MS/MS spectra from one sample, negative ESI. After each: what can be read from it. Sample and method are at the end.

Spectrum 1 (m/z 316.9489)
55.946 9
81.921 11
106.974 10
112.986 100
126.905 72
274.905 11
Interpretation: Reads as inorganic or metal-containing ion. The spectrum may be mixed. Retention 1308 s. Energy setting: 37.

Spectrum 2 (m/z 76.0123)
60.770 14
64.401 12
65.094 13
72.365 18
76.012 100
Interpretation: Composition C2H3O3-; not identified further. The selected precursor is its M+1 isotope peak. Retention 1276 s. Energy setting: 37.

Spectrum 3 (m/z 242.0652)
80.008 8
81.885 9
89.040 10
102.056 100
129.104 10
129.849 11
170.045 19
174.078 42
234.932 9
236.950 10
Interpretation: No annotation. Retention 1280 s. Energy setting: 37.

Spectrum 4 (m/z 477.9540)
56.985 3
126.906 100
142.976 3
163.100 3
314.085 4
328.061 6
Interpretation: Reads as inorganic or metal-containing ion. Retention 1301 s. Energy setting: 37.

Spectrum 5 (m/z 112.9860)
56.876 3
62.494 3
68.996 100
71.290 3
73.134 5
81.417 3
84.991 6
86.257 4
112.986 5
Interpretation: [M-H]- of C2HF3O2; a weak lead is Trifluoroacetic acid, O=C(O)C(F)(F)F or something close to it. Retention 1311 s. Energy setting: 37.
Chance of each structure for C2HF3O2 [M-H]-: Trifluoroacetic acid, O=C(O)C(F)(F)F: 0.48; other: 0.52
Assigned peaks: 68.996 = CF3-; 84.991 = CF3O-; 112.986 = C2F3O2- (precursor)

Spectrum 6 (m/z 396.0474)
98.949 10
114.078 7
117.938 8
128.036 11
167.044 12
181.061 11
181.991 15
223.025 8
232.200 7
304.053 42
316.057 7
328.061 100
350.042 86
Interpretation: Losses from the precursor: CH2O2 to 350.042. Retention 1290 s. Energy setting: 37.

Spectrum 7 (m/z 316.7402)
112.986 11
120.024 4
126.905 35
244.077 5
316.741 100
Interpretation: Reads as inorganic or metal-containing ion. Retention 1278 s. Energy setting: 37.

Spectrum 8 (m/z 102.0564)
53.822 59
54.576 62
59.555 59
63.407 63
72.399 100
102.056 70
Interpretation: Tentative composition C4H8NO2-. Possibly formed in the source. Some main peaks are unassigned, so the spectrum may be mixed. Retention 1288 s. Energy setting: 37.

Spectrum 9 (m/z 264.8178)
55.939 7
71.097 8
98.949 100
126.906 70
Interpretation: Reads as inorganic or metal-containing ion. Retention 1311 s. Energy setting: 37.

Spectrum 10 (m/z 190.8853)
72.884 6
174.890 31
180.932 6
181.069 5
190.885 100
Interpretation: Reads as inorganic or metal-containing ion. Retention 1276 s. Energy setting: 37.

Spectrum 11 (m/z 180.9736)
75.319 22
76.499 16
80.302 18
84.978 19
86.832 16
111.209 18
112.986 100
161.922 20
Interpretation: Tentative composition C3HF3NaO4-. This ion alone may not settle the call. Some main peaks are unassigned, so the spectrum may be mixed. Retention 1275 s. Energy setting: 37.

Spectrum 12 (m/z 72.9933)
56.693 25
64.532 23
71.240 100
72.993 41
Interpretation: Tentative composition C2HO3-. Possibly formed in the source. Some main peaks are unassigned, so the spectrum may be mixed. Retention 1308 s. Energy setting: 37.

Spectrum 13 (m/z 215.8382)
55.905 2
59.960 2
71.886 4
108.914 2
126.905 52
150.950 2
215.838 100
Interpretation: Reads as inorganic or metal-containing ion. Retention 1306 s. Energy setting: 37.

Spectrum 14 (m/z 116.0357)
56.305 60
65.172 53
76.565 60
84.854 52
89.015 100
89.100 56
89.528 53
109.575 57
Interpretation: Tentative composition C4H6NO3-. Some main peaks are unassigned, so the spectrum may be mixed. The spectrum may be mixed. Retention 1279 s. Energy setting: 37.

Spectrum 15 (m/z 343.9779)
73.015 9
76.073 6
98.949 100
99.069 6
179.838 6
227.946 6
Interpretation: Reads as inorganic or metal-containing ion. Retention 1292 s. Energy setting: 37.

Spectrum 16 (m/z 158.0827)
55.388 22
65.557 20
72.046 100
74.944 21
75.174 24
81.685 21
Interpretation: Composition C7H12NO3-; not identified further. A better scan would help confirm this. Some main peaks are unassigned, so the spectrum may be mixed. Retention 1312 s. Energy setting: 37.

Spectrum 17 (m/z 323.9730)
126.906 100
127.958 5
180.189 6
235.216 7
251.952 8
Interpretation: Reads as inorganic or metal-containing ion. Retention 1300 s. Energy setting: 37.

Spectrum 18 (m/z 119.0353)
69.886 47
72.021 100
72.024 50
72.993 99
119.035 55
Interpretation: Composition C4H7O4-; not identified further. A better scan would help confirm this. Retention 1298 s. Energy setting: 37.
Assigned peaks: 72.993 = C2HO3-; 119.035 = C4H7O4- (precursor)

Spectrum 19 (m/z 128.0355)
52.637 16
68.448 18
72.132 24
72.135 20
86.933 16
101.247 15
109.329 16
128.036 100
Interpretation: Tentative composition C5H6NO3-. Possibly formed in the source. Some main peaks are unassigned, so the spectrum may be mixed. Retention 1293 s. Energy setting: 37.

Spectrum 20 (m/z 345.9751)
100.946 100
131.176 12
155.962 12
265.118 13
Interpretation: Reads as inorganic or metal-containing ion. Retention 1297 s. Energy setting: 37.

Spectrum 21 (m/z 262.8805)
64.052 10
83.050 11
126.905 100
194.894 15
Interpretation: Reads as inorganic or metal-containing ion. Retention 1302 s. Energy setting: 37.

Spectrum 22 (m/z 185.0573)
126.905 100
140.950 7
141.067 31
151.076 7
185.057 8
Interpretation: Tentative composition C7H9N2O4-. Some main peaks are unassigned, so the spectrum may be mixed. Retention 1312 s. Energy setting: 37.

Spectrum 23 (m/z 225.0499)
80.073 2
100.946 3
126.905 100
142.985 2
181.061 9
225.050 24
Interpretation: Composition C7H10N2NaO5-; not identified further. This ion alone may not settle the call. Some main peaks are unassigned, so the spectrum may be mixed. The spectrum may be mixed. Retention 1306 s. Energy setting: 37.

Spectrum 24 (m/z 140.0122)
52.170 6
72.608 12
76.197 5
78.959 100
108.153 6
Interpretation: C2H7NO4P-; most likely C2H8NO4P as [M-H]-. No structure assigned. Class: Organic phosphoric acids and derivatives. A better scan would help confirm this. Retention 1303 s. Energy setting: 37.
Chance of each structure for C2H8NO4P [M-H]-: Ethanolamine phosphate, NCCOP(=O)(O)O: 0.39; [methoxy(methyl)amino]phosphonic acid, CON(C)P(=O)(O)O: 0.04; aminomethoxymethylphosphonic acid, NCOCP(=O)(O)O: 0.03; other: 0.54
Assigned peaks: 78.959 = O3P-

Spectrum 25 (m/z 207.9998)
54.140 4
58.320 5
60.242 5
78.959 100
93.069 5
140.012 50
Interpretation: C3H8NNaO6P-; most likely C2H8NO4P as [M-H+HCOONa]-. No structure assigned. This ion alone may not settle the call. Retention 1310 s. Energy setting: 37.
Assigned peaks: 78.959 = O3P-; 140.012 = C2H7NO4P-

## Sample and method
Organism or sample type: Mus musculus
MS platform: Thermo Q Exactive Plus Orbitrap
Sample: material: primary hepatocytes; treatment: 5 mM glutamine resupply after glutamine-free medium; time: 60 min after glutamine; genotype: wild type; chromatography: Other; HILICpak VT50 2D column (150 mm x 2.0 mm, 5 µm particle size, Shodex, Japan)
Title: GLS2KO vs WT mouse hepatocytes
